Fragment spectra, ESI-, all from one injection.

spec = Spectrum(spectrum_id="F1", parent_mz=218.9973, charge_state="1-", x=[79.9578, 80.9657, 95.0047, 95.0149, 123.0103, 124.0180, 139.0414, 218.9974], intensity=[83, 27, 4, 11, 100, 85, 40, 60], label=["", "HO3S- (loss of C7H6O3)", "", "C5H3O2- (loss of C2H4O4S)", "", "C6H4O3-•", "C7H7O3- (loss of SO3)", "C7H7O6S- precursor"])
ID: Likely formula C7H8O6S ([M-H]-, ion C7H7O6S-). (p = 0.94). It comes off at 6.5 min. Energy setting: 53.
Structure candidates for C7H8O6S [M-H]-, most likely first: (4-hydroxy-2-methoxyphenyl) hydrogen sulfate, COc1cc(O)ccc1OS(=O)(=O)O (0.14); COc1cc(OS(=O)(=O)O)ccc1O (in silico) (0.09); something else (0.77)

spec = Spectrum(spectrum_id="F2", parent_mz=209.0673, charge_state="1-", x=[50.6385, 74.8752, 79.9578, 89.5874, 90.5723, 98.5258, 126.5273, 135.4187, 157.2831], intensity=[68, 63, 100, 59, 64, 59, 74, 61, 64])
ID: Ion formula probably C7H13O7-. This ion alone may not settle the call. Some main peaks are unassigned, so the spectrum may be mixed. It comes off at 6.6 min. Energy setting: 53.

spec = Spectrum(spectrum_id="F3", parent_mz=266.0671, charge_state="1-", x=[56.9730, 88.0410, 115.0053, 123.0995, 132.0316, 162.0711, 266.0678], intensity=[35, 96, 36, 35, 100, 35, 71], label=["", "C3H6NO2- (loss of C9H6O4)", "", "", "C4H6NO4- (loss of C8H6O2)", "", "C12H12NO6- precursor"])
ID: Likely formula C12H13NO6 ([M-H]-, ion C12H12NO6-). A better scan would help confirm this. (p = 0.75). It comes off at 6.6 min. Energy setting: 53.
Structure candidates for C12H13NO6 [M-H]-, most likely first: 2-[(2-phenoxyacetyl)amino]butanedioic acid, O=C(O)CC(NC(=O)COc1ccccc1)C(=O)O (0.12); 2-[[2-(4-hydroxyphenyl)acetyl]amino]butanedioic acid, O=C(O)CC(NC(=O)Cc1ccc(O)cc1)C(=O)O (in silico) (0.07); something else (0.81)

spec = Spectrum(spectrum_id="F4", parent_mz=289.0388, charge_state="1-", x=[79.9578, 81.0351, 97.9806, 100.1037, 101.9733, 123.0830, 135.9801, 147.0833, 151.0414, 165.0932, 191.0726, 203.8735, 209.0827, 289.0385], intensity=[44, 11, 8, 9, 8, 36, 10, 10, 14, 29, 39, 10, 72, 100], label=["", "C5H5O-", "", "", "", "", "", "", "C8H7O3- (loss of C3H6O4S)", "C10H13O2- (loss of CO5S)", "C11H11O3- (loss of H2O4S)", "", "C11H13O4- (loss of SO3)", "C11H13O7S- precursor"])
ID: Likely formula C11H14O7S ([M-H]-, ion C11H13O7S-). (p = 0.80). It comes off at 6.6 min. Energy setting: 53.

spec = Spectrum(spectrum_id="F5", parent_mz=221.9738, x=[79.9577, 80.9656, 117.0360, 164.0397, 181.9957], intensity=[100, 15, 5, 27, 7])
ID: Likely multiply charged ion. This ion alone may not settle the call. (p = 0.90). It comes off at 6.6 min. Energy setting: 53.

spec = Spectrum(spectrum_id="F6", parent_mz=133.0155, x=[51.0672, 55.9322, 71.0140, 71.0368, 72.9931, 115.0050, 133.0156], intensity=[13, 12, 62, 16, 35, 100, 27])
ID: Mass differences fit H2O to 115.0050. It comes off at 6.6 min. Energy setting: 53.

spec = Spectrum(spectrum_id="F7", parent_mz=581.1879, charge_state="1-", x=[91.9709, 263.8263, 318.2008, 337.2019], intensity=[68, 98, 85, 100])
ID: Ion formula probably C27H33O14-. A better scan would help confirm this. It comes off at 6.7 min. Energy setting: 53.

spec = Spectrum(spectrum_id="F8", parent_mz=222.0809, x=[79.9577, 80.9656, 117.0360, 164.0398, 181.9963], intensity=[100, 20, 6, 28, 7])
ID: Reads as calcium adduct ion (CaC10H16NO2-). (p = 0.73) The spectrum may be mixed. It comes off at 6.7 min. Energy setting: 53.

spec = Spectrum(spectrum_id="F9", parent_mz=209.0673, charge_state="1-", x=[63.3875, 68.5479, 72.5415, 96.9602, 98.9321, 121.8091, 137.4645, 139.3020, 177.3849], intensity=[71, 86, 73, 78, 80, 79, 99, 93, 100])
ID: Ion formula probably C7H13O7-. This ion alone may not settle the call. Some main peaks are unassigned, so the spectrum may be mixed. It comes off at 6.7 min. Energy setting: 53.

spec = Spectrum(spectrum_id="F10", parent_mz=89.0251, x=[71.0139, 72.9930, 87.0095, 89.0251], intensity=[3, 1, 2, 100], label=["C3H3O2- (loss of H2O)", "C2HO3- (loss of CH4)", "", "C3H5O3- precursor"])
ID: Likely formula C3H6O3 ([M-H]-, ion C3H5O3-). (p = 0.84). It comes off at 6.7 min. Energy setting: 53.
Structure candidates for C3H6O3 [M-H]-, most likely first: Lactic acid, CC(O)C(=O)O (0.12); 1,1-dihydroxypropan-2-one, CC(=O)C(O)O (0.08); Dihydroxyacetone, O=C(CO)CO (0.06); prop-2-ene-1,1,2-triol, C=C(O)C(O)O (0.05); 3,3-dihydroxypropanal, O=CCC(O)O (0.04); something else (0.65)

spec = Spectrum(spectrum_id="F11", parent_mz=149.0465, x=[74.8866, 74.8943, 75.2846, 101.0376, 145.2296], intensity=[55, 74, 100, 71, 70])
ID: Ion formula probably C6H5N4O-. Some main peaks are unassigned, so the spectrum may be mixed. It comes off at 6.7 min. Energy setting: 53.

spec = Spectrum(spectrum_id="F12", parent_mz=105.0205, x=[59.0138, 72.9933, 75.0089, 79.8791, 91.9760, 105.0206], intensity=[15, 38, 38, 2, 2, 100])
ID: No annotation. It comes off at 6.8 min. Energy setting: 53.

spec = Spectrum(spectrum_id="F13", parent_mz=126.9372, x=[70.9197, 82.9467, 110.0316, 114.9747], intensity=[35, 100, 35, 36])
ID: Likely inorganic or metal-containing ion. (p = 0.65). It comes off at 6.8 min. Energy setting: 53.

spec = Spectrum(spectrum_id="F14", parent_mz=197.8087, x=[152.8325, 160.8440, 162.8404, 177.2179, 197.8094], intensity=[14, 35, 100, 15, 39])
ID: Likely inorganic or metal-containing ion. (p = 0.65). It comes off at 6.8 min. Energy setting: 53.

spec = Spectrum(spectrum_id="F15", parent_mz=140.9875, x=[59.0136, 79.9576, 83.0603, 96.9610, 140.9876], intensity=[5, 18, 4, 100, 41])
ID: Likely inorganic or metal-containing ion. (p = 0.80). It comes off at 6.8 min. Energy setting: 53.

spec = Spectrum(spectrum_id="F16", parent_mz=278.1243, charge_state="1-", x=[53.9535, 59.0139, 94.9063, 96.0829, 158.0834, 189.0454], intensity=[21, 41, 29, 54, 100, 25], label=["", "C2H3O2-", "", "C6H10N- (loss of C5H10O7)", "C7H12NO3- (loss of C4H8O4)", ""])
ID: Ion formula probably C11H20NO7-. A better scan would help confirm this. (p = 0.73). It comes off at 6.8 min. Energy setting: 53.

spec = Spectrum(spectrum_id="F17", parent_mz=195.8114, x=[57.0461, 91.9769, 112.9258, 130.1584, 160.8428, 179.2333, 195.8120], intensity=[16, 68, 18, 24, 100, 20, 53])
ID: Likely inorganic or metal-containing ion. (p = 0.65). It comes off at 6.8 min. Energy setting: 53.

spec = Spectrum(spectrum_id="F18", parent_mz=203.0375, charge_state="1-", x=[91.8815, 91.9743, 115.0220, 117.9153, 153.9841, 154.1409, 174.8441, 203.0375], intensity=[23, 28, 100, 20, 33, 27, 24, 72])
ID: Likely inorganic or metal-containing ion. (p = 0.65). It comes off at 6.8 min. Energy setting: 53.

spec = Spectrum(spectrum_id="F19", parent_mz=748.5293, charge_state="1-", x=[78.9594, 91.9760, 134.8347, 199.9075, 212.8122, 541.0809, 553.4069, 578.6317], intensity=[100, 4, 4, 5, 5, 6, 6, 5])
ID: Ranked ion formulas (unconfirmed): C43H75NO7P- 0.35. It comes off at 6.9 min. Energy setting: 53.

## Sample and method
Organism or sample type: Rattus norvegicus
MS platform: Thermo Q Exactive Orbitrap
Study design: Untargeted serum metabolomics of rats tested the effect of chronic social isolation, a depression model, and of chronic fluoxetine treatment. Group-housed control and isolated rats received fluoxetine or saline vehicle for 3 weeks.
This injection: material: serum; health: control (group housed); treatment: vehicle (saline); time: 3 weeks treatment; chromatography: HILIC; SeQuant ZIC-HILIC (150 x 2.1mm,5um)
Data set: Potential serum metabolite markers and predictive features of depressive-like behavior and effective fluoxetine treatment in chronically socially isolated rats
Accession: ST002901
